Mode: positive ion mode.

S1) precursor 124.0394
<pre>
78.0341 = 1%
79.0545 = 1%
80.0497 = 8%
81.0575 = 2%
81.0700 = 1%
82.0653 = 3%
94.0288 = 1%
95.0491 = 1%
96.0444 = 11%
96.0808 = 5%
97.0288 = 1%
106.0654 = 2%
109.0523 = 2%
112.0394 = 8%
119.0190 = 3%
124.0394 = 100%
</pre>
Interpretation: Tentative composition C6H6NO2+. May be an in-source fragment. Observed at 196 s.
Assigned peaks: m/z 124.0394 C6H6NO2+ precursor; m/z 97.0288 C5H5O2+ (HCN lost); m/z 96.0444 C5H6NO+ (CO lost); m/z 94.0288 C5H4NO+ (CH2O lost); m/z 80.0497 C5H6N+ (CO2 lost); m/z 78.0341 C5H4N+ (CH2O2 lost)

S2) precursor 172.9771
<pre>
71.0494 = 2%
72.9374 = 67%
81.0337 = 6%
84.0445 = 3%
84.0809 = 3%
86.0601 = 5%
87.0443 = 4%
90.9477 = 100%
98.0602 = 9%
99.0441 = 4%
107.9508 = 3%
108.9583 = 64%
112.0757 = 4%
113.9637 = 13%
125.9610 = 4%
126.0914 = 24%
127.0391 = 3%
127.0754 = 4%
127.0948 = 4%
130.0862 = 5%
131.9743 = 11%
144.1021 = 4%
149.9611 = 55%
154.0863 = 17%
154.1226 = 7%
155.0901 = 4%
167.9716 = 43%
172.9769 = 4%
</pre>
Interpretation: Likely inorganic or metal-containing ion. Observed at 196 s.

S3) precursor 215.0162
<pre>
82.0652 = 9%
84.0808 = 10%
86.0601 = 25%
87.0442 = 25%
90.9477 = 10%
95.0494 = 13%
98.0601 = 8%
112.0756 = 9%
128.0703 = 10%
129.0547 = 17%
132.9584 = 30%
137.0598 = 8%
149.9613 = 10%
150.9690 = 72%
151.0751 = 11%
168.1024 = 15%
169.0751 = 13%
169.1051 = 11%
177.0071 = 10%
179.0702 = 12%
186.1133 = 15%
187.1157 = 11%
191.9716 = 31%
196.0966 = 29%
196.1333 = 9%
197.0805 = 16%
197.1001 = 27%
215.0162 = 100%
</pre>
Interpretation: Likely inorganic or metal-containing ion. A better scan would help confirm this. Observed at 198 s.

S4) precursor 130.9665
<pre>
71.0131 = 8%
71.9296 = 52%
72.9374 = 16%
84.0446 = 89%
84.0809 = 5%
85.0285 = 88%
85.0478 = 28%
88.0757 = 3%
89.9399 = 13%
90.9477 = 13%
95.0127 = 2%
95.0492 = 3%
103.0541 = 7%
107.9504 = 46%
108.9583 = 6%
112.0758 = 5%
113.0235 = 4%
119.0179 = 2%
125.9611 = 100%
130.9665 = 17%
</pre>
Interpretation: Probably not a sample metabolite as such: iron adduct ion, FeC2H5NO2+. Observed at 202 s.

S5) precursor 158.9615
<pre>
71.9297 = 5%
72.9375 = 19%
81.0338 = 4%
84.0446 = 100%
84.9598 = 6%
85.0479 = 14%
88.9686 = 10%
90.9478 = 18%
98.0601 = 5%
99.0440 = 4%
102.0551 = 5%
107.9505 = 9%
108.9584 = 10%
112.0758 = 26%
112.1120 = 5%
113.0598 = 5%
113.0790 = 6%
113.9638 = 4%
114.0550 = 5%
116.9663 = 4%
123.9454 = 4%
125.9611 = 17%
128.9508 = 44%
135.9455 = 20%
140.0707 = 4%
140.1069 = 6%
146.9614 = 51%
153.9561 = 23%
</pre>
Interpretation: Likely inorganic or metal-containing ion. Observed at 202 s.

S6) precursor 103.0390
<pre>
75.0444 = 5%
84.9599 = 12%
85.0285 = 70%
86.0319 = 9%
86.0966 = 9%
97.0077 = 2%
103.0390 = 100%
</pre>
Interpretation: Mass differences fit H2O to 85.0285. By mass alone: 85.0285 C4H5O2+, 75.0444 C3H7O2+. Formula: undetermined. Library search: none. Observed at 204 s.

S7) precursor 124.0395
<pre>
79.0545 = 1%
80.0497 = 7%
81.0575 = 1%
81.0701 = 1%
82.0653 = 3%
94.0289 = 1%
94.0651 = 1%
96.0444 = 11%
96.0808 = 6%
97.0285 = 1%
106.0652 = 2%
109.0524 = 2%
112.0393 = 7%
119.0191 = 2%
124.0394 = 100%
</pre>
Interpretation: Tentative composition C6H6NO2+. May be an in-source fragment. Observed at 206 s.
Assigned peaks: m/z 124.0394 C6H6NO2+ precursor; m/z 97.0285 C5H5O2+ (HCN lost); m/z 96.0444 C5H6NO+ (CO lost); m/z 94.0289 C5H4NO+ (CH2O lost); m/z 80.0497 C5H6N+ (CO2 lost)

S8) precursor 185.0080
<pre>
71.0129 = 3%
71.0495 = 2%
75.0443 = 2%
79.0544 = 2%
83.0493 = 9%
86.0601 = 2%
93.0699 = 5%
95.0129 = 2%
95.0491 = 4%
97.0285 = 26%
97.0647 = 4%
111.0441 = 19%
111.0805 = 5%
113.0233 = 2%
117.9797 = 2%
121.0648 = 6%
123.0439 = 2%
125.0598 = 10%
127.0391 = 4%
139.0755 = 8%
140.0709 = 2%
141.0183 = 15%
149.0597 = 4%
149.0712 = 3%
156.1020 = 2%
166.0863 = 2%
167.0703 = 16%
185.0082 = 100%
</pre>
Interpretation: Likely Chelidonic acid, O=C(O)c1cc(=O)cc(C(=O)O)o1 (C7H4O6, [M+H]+). Observed at 207 s.

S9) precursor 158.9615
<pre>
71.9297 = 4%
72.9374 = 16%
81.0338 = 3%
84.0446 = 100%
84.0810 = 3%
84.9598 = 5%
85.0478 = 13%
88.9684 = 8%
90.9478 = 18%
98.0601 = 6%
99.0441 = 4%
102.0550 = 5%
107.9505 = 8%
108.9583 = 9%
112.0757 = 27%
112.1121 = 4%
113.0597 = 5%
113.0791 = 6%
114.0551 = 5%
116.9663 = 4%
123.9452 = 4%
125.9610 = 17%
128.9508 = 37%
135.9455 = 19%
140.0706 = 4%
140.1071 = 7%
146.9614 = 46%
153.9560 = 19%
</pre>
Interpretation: Likely inorganic or metal-containing ion. Observed at 212 s.

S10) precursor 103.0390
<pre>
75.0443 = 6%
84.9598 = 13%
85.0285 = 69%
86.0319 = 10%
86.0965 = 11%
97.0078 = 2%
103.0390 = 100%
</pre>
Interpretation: Mass differences fit H2O to 85.0285. By mass alone: 85.0285 C4H5O2+, 75.0443 C3H7O2+. Formula: undetermined. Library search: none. Observed at 213 s.

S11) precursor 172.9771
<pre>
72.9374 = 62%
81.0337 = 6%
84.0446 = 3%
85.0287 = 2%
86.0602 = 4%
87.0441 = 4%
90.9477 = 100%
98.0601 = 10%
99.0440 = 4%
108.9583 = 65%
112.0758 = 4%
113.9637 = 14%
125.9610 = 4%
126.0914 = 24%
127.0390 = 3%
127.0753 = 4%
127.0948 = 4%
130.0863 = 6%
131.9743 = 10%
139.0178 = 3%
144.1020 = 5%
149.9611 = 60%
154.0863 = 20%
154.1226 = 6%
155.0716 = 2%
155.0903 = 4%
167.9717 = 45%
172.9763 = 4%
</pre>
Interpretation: Likely inorganic or metal-containing ion. Observed at 216 s.

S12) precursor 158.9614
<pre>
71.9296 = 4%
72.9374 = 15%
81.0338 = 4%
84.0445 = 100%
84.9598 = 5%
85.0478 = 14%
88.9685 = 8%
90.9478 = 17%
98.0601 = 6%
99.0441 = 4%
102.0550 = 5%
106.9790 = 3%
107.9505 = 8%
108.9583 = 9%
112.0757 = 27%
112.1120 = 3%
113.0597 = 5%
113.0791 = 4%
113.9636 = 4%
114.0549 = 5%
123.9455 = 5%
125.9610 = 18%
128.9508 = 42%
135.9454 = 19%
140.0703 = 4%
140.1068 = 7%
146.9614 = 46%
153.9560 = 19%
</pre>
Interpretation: Likely inorganic or metal-containing ion. Observed at 222 s.

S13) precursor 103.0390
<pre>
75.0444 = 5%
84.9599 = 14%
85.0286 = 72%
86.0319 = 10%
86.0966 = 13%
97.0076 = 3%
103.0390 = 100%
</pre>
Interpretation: Mass differences fit H2O to 85.0286. By mass alone: 85.0286 C4H5O2+, 75.0444 C3H7O2+. Formula: undetermined. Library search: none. Observed at 224 s.

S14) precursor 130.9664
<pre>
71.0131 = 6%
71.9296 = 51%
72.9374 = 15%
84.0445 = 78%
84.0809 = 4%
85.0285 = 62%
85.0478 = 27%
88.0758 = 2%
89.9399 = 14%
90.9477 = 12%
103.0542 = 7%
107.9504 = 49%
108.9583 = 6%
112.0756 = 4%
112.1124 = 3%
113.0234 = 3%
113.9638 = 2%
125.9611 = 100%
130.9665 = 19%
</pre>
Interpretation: Probably not a sample metabolite as such: iron adduct ion, FeC2H5NO2+. Observed at 224 s.

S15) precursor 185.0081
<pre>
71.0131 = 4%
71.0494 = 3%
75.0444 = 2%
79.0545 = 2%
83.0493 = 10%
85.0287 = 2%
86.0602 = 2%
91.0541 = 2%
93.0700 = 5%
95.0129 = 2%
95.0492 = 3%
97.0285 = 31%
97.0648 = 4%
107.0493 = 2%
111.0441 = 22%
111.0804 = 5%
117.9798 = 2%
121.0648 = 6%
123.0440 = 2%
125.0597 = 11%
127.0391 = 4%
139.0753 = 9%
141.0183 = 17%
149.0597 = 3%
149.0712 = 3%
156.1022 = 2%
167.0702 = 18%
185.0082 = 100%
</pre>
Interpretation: Likely Chelidonic acid, O=C(O)c1cc(=O)cc(C(=O)O)o1 (C7H4O6, [M+H]+). Observed at 225 s.

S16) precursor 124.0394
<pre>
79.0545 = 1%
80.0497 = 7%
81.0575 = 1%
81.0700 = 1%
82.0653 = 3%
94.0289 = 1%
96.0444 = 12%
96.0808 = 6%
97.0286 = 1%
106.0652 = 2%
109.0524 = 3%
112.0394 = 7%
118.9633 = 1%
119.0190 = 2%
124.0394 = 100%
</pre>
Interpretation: Tentative composition C6H6NO2+. May be an in-source fragment. Observed at 225 s.
Assigned peaks: m/z 124.0394 C6H6NO2+ precursor; m/z 97.0286 C5H5O2+ (HCN lost); m/z 96.0444 C5H6NO+ (CO lost); m/z 94.0289 C5H4NO+ (CH2O lost); m/z 80.0497 C5H6N+ (CO2 lost)

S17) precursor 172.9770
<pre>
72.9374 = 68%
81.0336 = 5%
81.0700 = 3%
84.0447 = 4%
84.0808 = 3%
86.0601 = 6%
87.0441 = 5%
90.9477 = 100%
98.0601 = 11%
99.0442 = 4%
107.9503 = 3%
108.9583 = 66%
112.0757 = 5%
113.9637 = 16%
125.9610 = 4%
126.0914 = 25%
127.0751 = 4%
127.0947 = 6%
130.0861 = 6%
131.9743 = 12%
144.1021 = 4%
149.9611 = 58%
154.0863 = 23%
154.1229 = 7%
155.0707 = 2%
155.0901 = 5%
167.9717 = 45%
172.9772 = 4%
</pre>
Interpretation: Likely inorganic or metal-containing ion. Observed at 225 s.

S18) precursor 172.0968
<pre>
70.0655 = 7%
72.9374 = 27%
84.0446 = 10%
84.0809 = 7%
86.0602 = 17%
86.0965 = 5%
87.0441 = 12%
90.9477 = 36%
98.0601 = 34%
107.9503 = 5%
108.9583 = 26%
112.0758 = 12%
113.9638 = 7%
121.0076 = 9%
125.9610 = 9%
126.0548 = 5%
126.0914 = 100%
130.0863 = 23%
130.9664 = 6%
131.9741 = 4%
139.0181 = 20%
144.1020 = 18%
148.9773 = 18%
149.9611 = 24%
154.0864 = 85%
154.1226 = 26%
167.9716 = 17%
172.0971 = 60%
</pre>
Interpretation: Ion C8H14NO3+, likely [M+H]+ of C8H13NO3; structure open. Observed at 226 s.
Assigned peaks: m/z 172.0971 C8H14NO3+ precursor; m/z 154.0864 C8H12NO2+ (H2O lost); m/z 144.1020 C7H14NO2+ (CO lost); m/z 130.0863 C6H12NO2+ (C2H2O lost); m/z 126.0914 C7H12NO+ (CH2O2 lost); m/z 126.0548 C6H8NO2+ (C2H6O lost); m/z 112.0758 C6H10NO+ (C2H4O2 lost); m/z 98.0601 C5H8NO+ (C3H6O2 lost); m/z 87.0441 C4H7O2+ (C4H7NO lost); m/z 86.0965 C5H12N+ (C3H2O3 lost); m/z 86.0602 C4H8NO+ (C4H6O2 lost); m/z 84.0809 C5H10N+ (C3H4O3 lost); m/z 84.0446 C4H6NO+ (C4H8O2 lost); m/z 70.0655 C4H8N+

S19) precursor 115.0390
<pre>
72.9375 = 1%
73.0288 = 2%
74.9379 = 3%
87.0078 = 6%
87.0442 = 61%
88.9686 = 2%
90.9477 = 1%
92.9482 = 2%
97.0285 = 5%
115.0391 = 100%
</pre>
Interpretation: Ion C5H7O3+, likely [M+H]+ of C5H6O3; structure open. Observed at 227 s.
Assigned peaks: m/z 115.0391 C5H7O3+ precursor; m/z 97.0285 C5H5O2+ (H2O lost); m/z 87.0442 C4H7O2+ (CO lost); m/z 87.0078 C3H3O3+ (C2H4 lost)
Chance of each structure for C5H6O3 [M+H]+: 2,3-dihydro-1,4-dioxepin-5-one, O=C1C=COCCO1, p=0.10; 2H-pyran-4,5-diol, OC1=CCOC=C1O, p=0.03; other, p=0.87

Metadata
Acquired on: Q Exactive
Study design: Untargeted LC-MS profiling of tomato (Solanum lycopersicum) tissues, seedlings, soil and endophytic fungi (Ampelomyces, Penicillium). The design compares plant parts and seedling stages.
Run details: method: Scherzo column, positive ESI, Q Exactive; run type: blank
Title: Tomato Endophyte Positive Mode
